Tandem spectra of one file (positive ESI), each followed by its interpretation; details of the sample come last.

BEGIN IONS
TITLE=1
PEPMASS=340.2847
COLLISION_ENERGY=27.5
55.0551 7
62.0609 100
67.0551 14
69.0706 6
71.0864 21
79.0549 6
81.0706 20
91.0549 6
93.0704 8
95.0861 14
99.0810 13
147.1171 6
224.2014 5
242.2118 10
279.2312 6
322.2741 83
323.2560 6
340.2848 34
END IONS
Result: C20H38NO3+; most likely C20H37NO3 as [M+H]+. No structure assigned. Likely class: Organonitrogen compounds.
Peak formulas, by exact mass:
  55.0551 C4H7+
  62.0609 C2H8NO+
  67.0551 C5H7+
  69.0706 C5H9+
  71.0864 C5H11+
  79.0549 C6H7+
  81.0706 C6H9+
  91.0549 C7H7+
  93.0704 C7H9+
  95.0861 C7H11+
  99.0810 C6H11O+
  147.1171 C11H15+
  224.2014 C14H26NO+
  242.2118 C14H28NO2+ (C6H10O lost)
  322.2741 C20H36NO2+ (H2O lost)
  340.2848 C20H38NO3+ (precursor)

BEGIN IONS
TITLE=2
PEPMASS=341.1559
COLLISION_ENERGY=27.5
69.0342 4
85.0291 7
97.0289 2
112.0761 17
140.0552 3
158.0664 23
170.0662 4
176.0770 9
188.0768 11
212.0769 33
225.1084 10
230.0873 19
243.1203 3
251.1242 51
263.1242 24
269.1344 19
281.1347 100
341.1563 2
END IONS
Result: Losses from the precursor: C2H4O2 to 281.1347. Fragments with one fitting formula: 112.0761 C6H10NO+, 85.0291 C4H5O2+.

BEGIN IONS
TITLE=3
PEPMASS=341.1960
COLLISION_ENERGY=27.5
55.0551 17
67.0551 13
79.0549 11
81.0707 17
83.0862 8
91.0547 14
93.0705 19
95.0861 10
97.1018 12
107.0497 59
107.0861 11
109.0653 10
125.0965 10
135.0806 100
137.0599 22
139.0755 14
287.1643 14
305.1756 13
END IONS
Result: C18H29O6+; most likely C18H28O6 as [M+H]+. No structure assigned.
Peak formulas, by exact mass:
  55.0551 C4H7+
  67.0551 C5H7+
  79.0549 C6H7+
  81.0707 C6H9+
  83.0862 C6H11+
  91.0547 C7H7+
  93.0705 C7H9+
  95.0861 C7H11+
  97.1018 C7H13+
  107.0497 C7H7O+
  107.0861 C8H11+
  109.0653 C7H9O+
  125.0965 C8H13O+
  135.0806 C9H11O+
  137.0599 C8H9O2+
  139.0755 C8H11O2+
  287.1643 C18H23O3+ (3 H2O lost)
  305.1756 C18H25O4+ (2 H2O lost)

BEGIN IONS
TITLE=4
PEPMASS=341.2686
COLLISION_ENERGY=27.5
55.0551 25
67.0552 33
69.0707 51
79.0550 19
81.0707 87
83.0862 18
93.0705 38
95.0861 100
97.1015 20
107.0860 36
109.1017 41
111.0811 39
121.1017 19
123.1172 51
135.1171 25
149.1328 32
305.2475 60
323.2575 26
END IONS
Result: C20H37O4+; most likely C20H36O4 as [M+H]+. No structure assigned.
Peak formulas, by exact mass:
  55.0551 C4H7+
  67.0552 C5H7+
  69.0707 C5H9+
  79.0550 C6H7+
  81.0707 C6H9+
  83.0862 C6H11+
  93.0705 C7H9+
  95.0861 C7H11+
  97.1015 C7H13+
  107.0860 C8H11+
  109.1017 C8H13+
  111.0811 C7H11O+
  121.1017 C9H13+
  123.1172 C9H15+
  135.1171 C10H15+
  149.1328 C11H17+

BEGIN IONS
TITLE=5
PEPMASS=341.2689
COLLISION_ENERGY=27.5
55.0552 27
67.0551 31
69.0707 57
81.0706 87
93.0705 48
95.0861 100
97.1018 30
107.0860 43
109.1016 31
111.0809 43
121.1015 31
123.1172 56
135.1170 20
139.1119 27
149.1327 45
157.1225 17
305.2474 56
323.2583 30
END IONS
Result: C20H37O4+; most likely C20H36O4 as [M+H]+. No structure assigned.
Peak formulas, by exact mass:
  55.0552 C4H7+
  67.0551 C5H7+
  69.0707 C5H9+
  81.0706 C6H9+
  93.0705 C7H9+
  95.0861 C7H11+
  97.1018 C7H13+
  107.0860 C8H11+
  109.1016 C8H13+
  111.0809 C7H11O+
  121.1015 C9H13+
  123.1172 C9H15+
  135.1170 C10H15+
  139.1119 C9H15O+
  149.1327 C11H17+
  157.1225 C9H17O2+
  323.2583 C20H35O3+ (H2O lost)

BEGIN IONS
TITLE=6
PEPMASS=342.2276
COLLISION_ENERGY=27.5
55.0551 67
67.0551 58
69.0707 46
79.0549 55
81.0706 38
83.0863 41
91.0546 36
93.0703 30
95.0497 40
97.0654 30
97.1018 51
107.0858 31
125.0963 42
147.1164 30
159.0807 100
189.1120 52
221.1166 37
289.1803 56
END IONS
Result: C18H32NO5+; most likely C18H28O5 as [M+NH4]+. No structure assigned.
Peak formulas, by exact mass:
  55.0551 C4H7+
  67.0551 C5H7+
  69.0707 C5H9+
  79.0549 C6H7+
  81.0706 C6H9+
  83.0863 C6H11+
  91.0546 C7H7+
  93.0703 C7H9+
  95.0497 C6H7O+
  97.0654 C6H9O+
  97.1018 C7H13+
  107.0858 C8H11+
  125.0963 C8H13O+
  147.1164 C11H15+
  159.0807 C11H11O+
  189.1120 C9H17O4+
  289.1803 C18H25O3+ (2 H2O + NH3 lost)

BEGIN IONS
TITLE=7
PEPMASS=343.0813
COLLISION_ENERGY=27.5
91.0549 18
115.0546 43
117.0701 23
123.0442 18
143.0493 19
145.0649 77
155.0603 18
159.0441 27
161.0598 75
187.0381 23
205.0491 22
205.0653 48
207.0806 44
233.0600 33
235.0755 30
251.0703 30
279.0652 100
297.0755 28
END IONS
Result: C18H15O7+; most likely C18H14O7 as [M+H]+. No structure assigned.
Peak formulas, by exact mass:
  91.0549 C7H7+
  115.0546 C9H7+
  117.0701 C9H9+
  123.0442 C7H7O2+
  143.0493 C10H7O+
  145.0649 C10H9O+
  159.0441 C10H7O2+
  161.0598 C10H9O2+
  205.0653 C15H9O+
  207.0806 C15H11O+
  233.0600 C16H9O2+
  235.0755 C16H11O2+
  251.0703 C16H11O3+ (C2H4O4 lost)
  279.0652 C17H11O4+ (CH2O2 + H2O lost)
Ranked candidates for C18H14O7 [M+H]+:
  0.08 O=C1OC(C(=O)O)C(c2ccc(O)c(O)c2)C1=Cc1ccc(O)cc1
  0.04 O=C1OC(c2ccc(O)c(O)c2)C(C(=O)O)C1=Cc1ccc(O)cc1 (in silico)
  0.88 other

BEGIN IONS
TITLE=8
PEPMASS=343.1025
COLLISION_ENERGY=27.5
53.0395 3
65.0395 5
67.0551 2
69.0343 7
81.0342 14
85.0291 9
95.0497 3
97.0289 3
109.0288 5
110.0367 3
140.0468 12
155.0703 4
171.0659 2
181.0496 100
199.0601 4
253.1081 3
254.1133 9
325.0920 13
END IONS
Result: [M+H-H2O]+ of C15H20O10; a weak lead is COc1cc(C(=O)OCC2OC(O)C(O)C(O)C2O)cc(OC)c1O or something close to it. Likely class: Tannins.
Peak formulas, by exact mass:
  65.0395 C5H5+
  69.0343 C4H5O+
  81.0342 C5H5O+
  85.0291 C4H5O2+
  109.0288 C6H5O2+
  140.0468 C7H8O3+•
  155.0703 C8H11O3+
  181.0496 C9H9O4+
  199.0601 C9H11O5+
  325.0920 C15H17O8+ (H2O lost)
Ranked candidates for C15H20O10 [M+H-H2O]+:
  0.57 COc1cc(C(=O)OCC2OC(O)C(O)C(O)C2O)cc(OC)c1O
  0.05 Benzoic acid + 1O, 2MeO, O-Hex, COc1cc(C(=O)OC2OC(CO)C(O)C(O)C2O)cc(OC)c1O
  0.38 other

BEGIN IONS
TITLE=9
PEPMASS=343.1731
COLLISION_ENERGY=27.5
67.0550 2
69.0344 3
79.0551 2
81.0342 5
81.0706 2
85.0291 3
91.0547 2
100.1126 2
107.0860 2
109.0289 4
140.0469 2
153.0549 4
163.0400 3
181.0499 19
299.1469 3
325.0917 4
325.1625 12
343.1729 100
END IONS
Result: Losses from the precursor: H2O to 325.1625. Fragments with one fitting formula: 109.0289 C6H5O2+, 107.0860 C8H11+, 100.1126 C6H14N+, 91.0547 C7H7+, 85.0291 C4H5O2+, 81.0706 C6H9+, 81.0342 C5H5O+, 67.0550 C5H7+.

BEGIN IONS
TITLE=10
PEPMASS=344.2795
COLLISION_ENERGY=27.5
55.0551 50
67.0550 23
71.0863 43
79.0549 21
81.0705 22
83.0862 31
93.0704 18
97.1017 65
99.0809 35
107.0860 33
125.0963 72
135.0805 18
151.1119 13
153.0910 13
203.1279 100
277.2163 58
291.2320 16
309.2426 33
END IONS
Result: C19H38NO4+; most likely C19H34O4 as [M+NH4]+. No structure assigned. Likely class: Fatty Acyls.
Peak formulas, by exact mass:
  55.0551 C4H7+
  67.0550 C5H7+
  71.0863 C5H11+
  79.0549 C6H7+
  81.0705 C6H9+
  83.0862 C6H11+
  93.0704 C7H9+
  97.1017 C7H13+
  99.0809 C6H11O+
  107.0860 C8H11+
  125.0963 C8H13O+
  135.0805 C9H11O+
  151.1119 C10H15O+
  153.0910 C9H13O2+
  203.1279 C10H19O4+
  277.2163 C18H29O2+ (CH9NO2 lost)
  291.2320 C19H31O2+ (2 H2O + NH3 lost)
  309.2426 C19H33O3+ (H2O + NH3 lost)

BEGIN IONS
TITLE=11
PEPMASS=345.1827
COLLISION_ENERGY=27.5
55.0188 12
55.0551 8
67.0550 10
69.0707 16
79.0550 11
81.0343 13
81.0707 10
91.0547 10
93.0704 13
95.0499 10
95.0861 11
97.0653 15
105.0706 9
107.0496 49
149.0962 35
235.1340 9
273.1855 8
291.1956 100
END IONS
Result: Fragments with one fitting formula: 149.0962 C10H13O+, 107.0496 C7H7O+, 105.0706 C8H9+, 97.0653 C6H9O+, 95.0861 C7H11+, 95.0499 C6H7O+, 93.0704 C7H9+, 91.0547 C7H7+, 81.0343 C5H5O+, 79.0550 C6H7+.

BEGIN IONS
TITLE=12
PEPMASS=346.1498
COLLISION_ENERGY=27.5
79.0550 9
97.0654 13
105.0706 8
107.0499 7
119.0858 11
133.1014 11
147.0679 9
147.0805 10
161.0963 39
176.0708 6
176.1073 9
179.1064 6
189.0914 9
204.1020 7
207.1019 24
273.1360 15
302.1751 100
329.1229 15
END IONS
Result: Ion formula probably C15H24NO8+.

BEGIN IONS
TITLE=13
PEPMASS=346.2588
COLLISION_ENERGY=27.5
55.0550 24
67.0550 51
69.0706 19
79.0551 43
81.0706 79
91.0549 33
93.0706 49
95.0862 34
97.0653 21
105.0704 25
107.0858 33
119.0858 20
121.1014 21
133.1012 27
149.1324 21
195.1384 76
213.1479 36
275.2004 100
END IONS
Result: C18H36NO5+; most likely C18H32O5 as [M+NH4]+. No structure assigned. Likely class: Fatty Acyls.
Peak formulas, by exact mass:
  55.0550 C4H7+
  67.0550 C5H7+
  69.0706 C5H9+
  79.0551 C6H7+
  81.0706 C6H9+
  91.0549 C7H7+
  93.0706 C7H9+
  95.0862 C7H11+
  97.0653 C6H9O+
  105.0704 C8H9+
  107.0858 C8H11+
  119.0858 C9H11+
  121.1014 C9H13+
  133.1012 C10H13+
  149.1324 C11H17+

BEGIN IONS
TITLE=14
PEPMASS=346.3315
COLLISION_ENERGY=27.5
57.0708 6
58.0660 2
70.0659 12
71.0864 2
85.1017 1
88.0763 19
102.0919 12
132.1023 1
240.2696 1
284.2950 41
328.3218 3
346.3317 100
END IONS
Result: [M+H]+ of C20H43NO3; a weak lead is 2-[2-(2-hydroxyethoxy)ethyl-tetradecylamino]ethanol, CCCCCCCCCCCCCCN(CCO)CCOCCO or something close to it.
Peak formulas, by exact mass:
  57.0708 C4H9+
  70.0659 C4H8N+
  71.0864 C5H11+
  88.0763 C4H10NO+
  102.0919 C5H12NO+
  284.2950 C18H38NO+ (C2H6O2 lost)
  328.3218 C20H42NO2+ (H2O lost)
  346.3317 C20H44NO3+ (precursor)
Ranked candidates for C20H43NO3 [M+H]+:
  0.54 2-[2-(2-hydroxyethoxy)ethyl-tetradecylamino]ethanol, CCCCCCCCCCCCCCN(CCO)CCOCCO
  0.46 other

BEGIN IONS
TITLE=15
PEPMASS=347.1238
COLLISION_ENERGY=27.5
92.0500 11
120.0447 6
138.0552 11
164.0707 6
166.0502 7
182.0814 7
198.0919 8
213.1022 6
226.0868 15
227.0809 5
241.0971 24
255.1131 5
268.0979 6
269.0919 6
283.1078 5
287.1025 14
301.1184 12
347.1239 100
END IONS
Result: C17H19N2O6+; most likely C17H18N2O6 as [M+H]+. No structure assigned.
Peak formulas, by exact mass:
  92.0500 C6H6N+
  120.0447 C7H6NO+
  138.0552 C7H8NO2+
  164.0707 C9H10NO2+
  166.0502 C8H8NO3+
  182.0814 C9H12NO3+
  198.0919 C13H12NO+
  213.1022 C13H13N2O+
  226.0868 C14H12NO2+
  241.0971 C14H13N2O2+
  255.1131 C15H15N2O2+ (C2H4O4 lost)
  268.0979 C16H14NO3+ (CH5NO3 lost)
  283.1078 C16H15N2O3+ (CH2O2 + H2O lost)
  301.1184 C16H17N2O4+ (CH2O2 lost)
  347.1239 C17H19N2O6+ (precursor)

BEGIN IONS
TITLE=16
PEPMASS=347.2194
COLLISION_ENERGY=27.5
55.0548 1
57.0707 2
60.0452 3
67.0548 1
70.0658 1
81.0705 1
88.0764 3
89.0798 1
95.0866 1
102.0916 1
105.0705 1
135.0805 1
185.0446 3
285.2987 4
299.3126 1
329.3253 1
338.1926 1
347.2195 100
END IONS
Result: Fragments with one fitting formula: 135.0805 C9H11O+, 105.0705 C8H9+, 102.0916 C5H12NO+, 88.0764 C4H10NO+, 81.0705 C6H9+, 70.0658 C4H8N+, 67.0548 C5H7+, 55.0548 C4H7+. Possible markers: 70.0658 (proline immonium).

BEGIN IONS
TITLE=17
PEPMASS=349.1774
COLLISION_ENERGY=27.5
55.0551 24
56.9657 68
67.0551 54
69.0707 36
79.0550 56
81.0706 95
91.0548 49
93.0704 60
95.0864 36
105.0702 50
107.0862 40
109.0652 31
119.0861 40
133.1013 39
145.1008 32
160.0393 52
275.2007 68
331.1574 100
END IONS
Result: C18H30KO4+; most likely C18H30O4 as [M+K]+. No structure assigned.
Peak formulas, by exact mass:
  55.0551 C4H7+
  67.0551 C5H7+
  69.0707 C5H9+
  79.0550 C6H7+
  81.0706 C6H9+
  91.0548 C7H7+
  93.0704 C7H9+
  95.0864 C7H11+
  105.0702 C8H9+
  107.0862 C8H11+
  109.0652 C7H9O+
  119.0861 C9H11+
  133.1013 C10H13+
  145.1008 C11H13+
  275.2007 C18H27O2+ (H3KO2 lost)

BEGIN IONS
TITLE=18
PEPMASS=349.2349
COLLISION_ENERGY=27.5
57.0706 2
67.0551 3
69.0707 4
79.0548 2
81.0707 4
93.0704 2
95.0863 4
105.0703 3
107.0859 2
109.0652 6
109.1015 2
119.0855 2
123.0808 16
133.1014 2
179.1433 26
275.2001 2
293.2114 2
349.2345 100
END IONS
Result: Ion formula probably C19H34NaO4+.
Peak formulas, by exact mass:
  57.0706 C4H9+
  67.0551 C5H7+
  69.0707 C5H9+
  79.0548 C6H7+
  81.0707 C6H9+
  93.0704 C7H9+
  95.0863 C7H11+
  105.0703 C8H9+
  107.0859 C8H11+
  109.0652 C7H9O+
  109.1015 C8H13+
  119.0855 C9H11+
  123.0808 C8H11O+
  133.1014 C10H13+
  179.1433 C12H19O+
  275.2001 C16H28NaO2+ (C3H6O2 lost)
  293.2114 C18H29O3+ (CH5NaO lost)
  349.2345 C19H34NaO4+ (precursor)

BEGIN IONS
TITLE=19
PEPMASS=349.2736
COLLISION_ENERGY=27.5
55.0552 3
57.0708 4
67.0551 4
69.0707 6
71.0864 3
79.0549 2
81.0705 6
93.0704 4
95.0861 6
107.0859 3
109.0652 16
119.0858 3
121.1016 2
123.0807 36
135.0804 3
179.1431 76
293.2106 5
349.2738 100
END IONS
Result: [M+H]+ of C22H36O3; a weak lead is 12,15-Epoxy-13,14-dimethyleicosa-10,12,14-trienoic acid, CCCCCc1oc(C=CCCCCCCCCC(=O)O)c(C)c1C or something close to it. Likely class: Fatty Acyls.
Peak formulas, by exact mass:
  57.0708 C4H9+
  67.0551 C5H7+
  69.0707 C5H9+
  81.0705 C6H9+
  93.0704 C7H9+
  95.0861 C7H11+
  107.0859 C8H11+
  109.0652 C7H9O+
  123.0807 C8H11O+
  135.0804 C9H11O+
  179.1431 C12H19O+
  349.2738 C22H37O3+ (precursor)
Ranked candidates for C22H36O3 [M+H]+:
  0.55 12,15-Epoxy-13,14-dimethyleicosa-10,12,14-trienoic acid, CCCCCc1oc(C=CCCCCCCCCC(=O)O)c(C)c1C
  0.45 other

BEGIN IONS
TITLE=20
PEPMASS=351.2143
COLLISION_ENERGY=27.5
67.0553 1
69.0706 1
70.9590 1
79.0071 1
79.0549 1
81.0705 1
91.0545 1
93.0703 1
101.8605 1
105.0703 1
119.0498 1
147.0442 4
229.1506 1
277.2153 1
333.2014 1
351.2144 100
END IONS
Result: Ion formula probably C18H32NaO5+. This spectrum alone may not be enough to confirm it.
Peak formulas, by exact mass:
  67.0553 C5H7+
  69.0706 C5H9+
  79.0549 C6H7+
  81.0705 C6H9+
  91.0545 C7H7+
  93.0703 C7H9+
  105.0703 C8H9+
  119.0498 C8H7O+
  147.0442 C9H7O2+
  277.2153 C16H30NaO2+ (C2H2O3 lost)
  351.2144 C18H32NaO5+ (precursor)

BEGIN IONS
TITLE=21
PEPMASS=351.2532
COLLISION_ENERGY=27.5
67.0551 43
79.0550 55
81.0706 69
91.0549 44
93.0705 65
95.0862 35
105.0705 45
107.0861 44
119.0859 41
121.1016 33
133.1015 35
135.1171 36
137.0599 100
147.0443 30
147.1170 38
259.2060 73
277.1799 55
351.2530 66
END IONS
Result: A weak lead: MG 18:4, C21H34O4, [M+H]+.
Peak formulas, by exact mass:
  67.0551 C5H7+
  79.0550 C6H7+
  81.0706 C6H9+
  91.0549 C7H7+
  93.0705 C7H9+
  95.0862 C7H11+
  105.0705 C8H9+
  107.0861 C8H11+
  119.0859 C9H11+
  121.1016 C9H13+
  133.1015 C10H13+
  135.1171 C10H15+
  137.0599 C8H9O2+
  147.0443 C9H7O2+
  147.1170 C11H15+
  259.2060 C18H27O+ (C3H8O3 lost)
  277.1799 C17H25O3+ (C4H10O lost)
  351.2530 C21H35O4+ (precursor)

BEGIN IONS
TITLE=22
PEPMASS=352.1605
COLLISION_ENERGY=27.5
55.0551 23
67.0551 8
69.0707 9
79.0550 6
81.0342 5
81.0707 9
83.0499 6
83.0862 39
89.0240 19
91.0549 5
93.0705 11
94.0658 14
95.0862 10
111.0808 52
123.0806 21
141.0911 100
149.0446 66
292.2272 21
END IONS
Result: Ion formula probably C14H26NO9+.
Peak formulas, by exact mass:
  55.0551 C4H7+
  67.0551 C5H7+
  69.0707 C5H9+
  79.0550 C6H7+
  81.0342 C5H5O+
  81.0707 C6H9+
  83.0499 C5H7O+
  83.0862 C6H11+
  89.0240 C3H5O3+
  91.0549 C7H7+
  93.0705 C7H9+
  95.0862 C7H11+
  111.0808 C7H11O+
  123.0806 C8H11O+
  141.0911 C8H13O2+
  149.0446 C5H9O5+

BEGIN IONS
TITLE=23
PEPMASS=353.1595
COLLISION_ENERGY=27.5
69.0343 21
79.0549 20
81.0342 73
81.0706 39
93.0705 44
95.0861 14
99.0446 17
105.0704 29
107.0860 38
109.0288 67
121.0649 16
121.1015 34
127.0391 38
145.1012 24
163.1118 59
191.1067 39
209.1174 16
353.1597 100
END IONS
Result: C18H25O7+; most likely C18H24O7 as [M+H]+. No structure assigned.
Peak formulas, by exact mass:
  69.0343 C4H5O+
  79.0549 C6H7+
  81.0342 C5H5O+
  81.0706 C6H9+
  93.0705 C7H9+
  95.0861 C7H11+
  99.0446 C5H7O2+
  105.0704 C8H9+
  107.0860 C8H11+
  109.0288 C6H5O2+
  121.0649 C8H9O+
  121.1015 C9H13+
  127.0391 C6H7O3+
  145.1012 C11H13+
  163.1118 C11H15O+
  191.1067 C12H15O2+
  209.1174 C12H17O3+
  353.1597 C18H25O7+ (precursor)

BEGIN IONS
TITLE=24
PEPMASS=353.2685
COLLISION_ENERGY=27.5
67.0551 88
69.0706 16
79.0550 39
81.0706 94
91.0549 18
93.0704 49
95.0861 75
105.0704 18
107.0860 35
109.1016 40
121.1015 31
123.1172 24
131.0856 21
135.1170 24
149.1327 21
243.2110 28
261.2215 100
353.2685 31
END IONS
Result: A weak lead: MG 18:3, C21H36O4, [M+H]+.
Peak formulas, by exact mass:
  67.0551 C5H7+
  69.0706 C5H9+
  79.0550 C6H7+
  81.0706 C6H9+
  91.0549 C7H7+
  93.0704 C7H9+
  95.0861 C7H11+
  105.0704 C8H9+
  107.0860 C8H11+
  109.1016 C8H13+
  121.1015 C9H13+
  123.1172 C9H15+
  131.0856 C10H11+
  135.1170 C10H15+
  149.1327 C11H17+
  243.2110 C18H27+
  261.2215 C18H29O+ (C3H8O3 lost)
  353.2685 C21H37O4+ (precursor)

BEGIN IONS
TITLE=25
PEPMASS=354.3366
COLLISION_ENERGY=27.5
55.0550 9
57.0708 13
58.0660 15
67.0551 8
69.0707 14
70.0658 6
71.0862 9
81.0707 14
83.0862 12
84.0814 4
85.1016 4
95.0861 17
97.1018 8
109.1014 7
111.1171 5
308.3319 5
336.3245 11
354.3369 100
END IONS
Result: C22H44NO2+; most likely C22H43NO2 as [M+H]+. No structure assigned.
Peak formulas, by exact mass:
  55.0550 C4H7+
  57.0708 C4H9+
  58.0660 C3H8N+
  67.0551 C5H7+
  69.0707 C5H9+
  70.0658 C4H8N+
  71.0862 C5H11+
  81.0707 C6H9+
  83.0862 C6H11+
  84.0814 C5H10N+
  85.1016 C6H13+
  95.0861 C7H11+
  97.1018 C7H13+
  109.1014 C8H13+
  111.1171 C8H15+
  308.3319 C21H42N+ (CH2O2 lost)
  354.3369 C22H44NO2+ (precursor)

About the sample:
Organism listed for the study: Canna indica
Instrument: Q Exactive
Study: Reference metabolome of Canna indica, several tissues, redundant spectra removed
